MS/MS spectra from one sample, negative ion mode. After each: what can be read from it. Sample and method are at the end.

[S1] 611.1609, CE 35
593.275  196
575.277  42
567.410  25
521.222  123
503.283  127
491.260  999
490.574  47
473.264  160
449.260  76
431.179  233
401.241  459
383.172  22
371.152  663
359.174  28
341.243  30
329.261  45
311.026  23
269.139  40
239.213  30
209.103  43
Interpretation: Tentative composition C27H31O16-. A better scan would help confirm this. Much of the strong signal is not assigned to this ion. Observed at 2024 s.

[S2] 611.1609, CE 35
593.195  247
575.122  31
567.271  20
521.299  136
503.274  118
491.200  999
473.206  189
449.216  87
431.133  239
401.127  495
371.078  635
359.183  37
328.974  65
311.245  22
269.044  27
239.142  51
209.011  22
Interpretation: Tentative composition C27H31O16-. A better scan would help confirm this. Much of the strong signal is not assigned to this ion. Observed at 2026 s.

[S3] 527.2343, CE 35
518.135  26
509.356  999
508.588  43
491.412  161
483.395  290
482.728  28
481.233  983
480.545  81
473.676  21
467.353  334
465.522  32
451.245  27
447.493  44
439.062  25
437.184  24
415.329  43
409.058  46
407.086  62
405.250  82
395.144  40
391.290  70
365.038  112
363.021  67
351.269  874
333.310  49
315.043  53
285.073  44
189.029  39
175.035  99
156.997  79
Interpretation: Tentative composition C22H39O14-. Much of the strong signal is not assigned to this ion. Observed at 2028 s.

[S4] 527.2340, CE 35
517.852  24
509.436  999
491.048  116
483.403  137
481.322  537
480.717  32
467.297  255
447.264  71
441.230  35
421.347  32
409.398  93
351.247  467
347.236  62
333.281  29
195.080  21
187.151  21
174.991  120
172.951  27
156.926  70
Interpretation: Tentative composition C22H39O14-. A better scan would help confirm this. Much of the strong signal is not assigned to this ion. Observed at 2029 s.

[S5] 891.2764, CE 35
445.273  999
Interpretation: Tentative composition C38H51O24-. (p = 0.72). Observed at 2031 s.
Annotated peaks: 445.273: C30H37O3-

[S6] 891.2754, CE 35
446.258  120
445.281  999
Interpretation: Tentative composition C38H51O24-. A better scan would help confirm this. (p = 0.71). Observed at 2035 s.
Annotated peaks: 445.281: C23H41O8-

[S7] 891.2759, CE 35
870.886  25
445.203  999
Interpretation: Tentative composition C38H51O24-. A better scan would help confirm this. (p = 0.71). Observed at 2036 s.
Annotated peaks: 445.203: C28H29O5-

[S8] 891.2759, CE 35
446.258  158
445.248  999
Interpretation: Tentative composition C38H51O24-. A better scan would help confirm this. Observed at 2038 s.

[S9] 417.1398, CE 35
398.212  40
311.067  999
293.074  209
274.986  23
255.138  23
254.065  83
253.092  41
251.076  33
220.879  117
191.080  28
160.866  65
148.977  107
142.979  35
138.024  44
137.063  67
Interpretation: Tentative formulas, best first: C20H22FN4O3S-, score 0.88. If right, neutral C20H23FN4O3S, [M-H]-. If C20H22FN4O3S-: fragment formulas: 311.067 C17H12FN2OS-, 293.074 C17H10FN2O2-, 253.092 C11H14FN4S-, 138.024 C3H8NO3S-. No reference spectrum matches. Observed at 2063 s.

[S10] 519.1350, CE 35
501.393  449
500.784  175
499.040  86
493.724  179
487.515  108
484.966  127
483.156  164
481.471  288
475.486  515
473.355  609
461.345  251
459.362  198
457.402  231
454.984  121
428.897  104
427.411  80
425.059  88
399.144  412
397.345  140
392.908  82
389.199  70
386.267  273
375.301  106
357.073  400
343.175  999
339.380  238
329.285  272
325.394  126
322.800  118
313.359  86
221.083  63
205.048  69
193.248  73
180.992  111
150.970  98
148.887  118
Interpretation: Tentative composition C21H27O15-. Much of the strong signal is not assigned to this ion. The spectrum may be mixed. Observed at 2074 s.

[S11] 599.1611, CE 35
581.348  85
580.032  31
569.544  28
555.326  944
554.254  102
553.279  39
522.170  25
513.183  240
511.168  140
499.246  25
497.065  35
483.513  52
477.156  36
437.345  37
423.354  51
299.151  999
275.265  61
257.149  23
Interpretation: Tentative composition C26H31O16-. Much of the strong signal is not assigned to this ion. Observed at 2076 s.

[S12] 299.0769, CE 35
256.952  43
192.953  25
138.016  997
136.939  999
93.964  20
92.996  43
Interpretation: Tentative composition C13H15O8-. A better scan would help confirm this. Much of the strong signal is not assigned to this ion. Observed at 2076 s.

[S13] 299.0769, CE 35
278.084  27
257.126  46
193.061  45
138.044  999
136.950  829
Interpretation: Tentative composition C13H15O8-. A better scan would help confirm this. Much of the strong signal is not assigned to this ion. Observed at 2078 s.

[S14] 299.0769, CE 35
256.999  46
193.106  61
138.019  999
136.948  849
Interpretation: Tentative composition C13H15O8-. A better scan would help confirm this. Much of the strong signal is not assigned to this ion. Observed at 2080 s.

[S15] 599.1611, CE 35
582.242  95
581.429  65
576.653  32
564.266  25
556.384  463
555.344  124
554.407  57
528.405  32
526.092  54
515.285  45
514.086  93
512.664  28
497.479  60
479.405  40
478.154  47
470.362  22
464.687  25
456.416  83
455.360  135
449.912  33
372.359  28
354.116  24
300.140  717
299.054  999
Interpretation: Tentative composition C26H31O16-. Observed at 2081 s.

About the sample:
Listed for the study as a whole: Petroselinum crispum, blank sample
Acquired on: LTQ-FT (Thermo Fisher Scientific)
This injection: tissue: root; cultivar: Paramount; treatment: cultivation shelf grown, 15N labeled; organism: Petroselinum crispum
Data set: LC-MS analysis of parsley
